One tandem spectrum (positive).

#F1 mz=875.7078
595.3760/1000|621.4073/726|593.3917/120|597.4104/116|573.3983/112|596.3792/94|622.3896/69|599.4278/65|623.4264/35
Composition C55H96NaO6+; not identified further. This scan alone may not settle the call. tR 26.7 min.

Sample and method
MS platform: LTQ Velos ETD
Study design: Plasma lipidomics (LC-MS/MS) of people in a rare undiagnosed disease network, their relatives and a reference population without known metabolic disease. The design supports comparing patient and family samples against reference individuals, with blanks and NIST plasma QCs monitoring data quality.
Run type: pooled QC
Method: LC-MS/MS lipidomics positive mode
Dataset: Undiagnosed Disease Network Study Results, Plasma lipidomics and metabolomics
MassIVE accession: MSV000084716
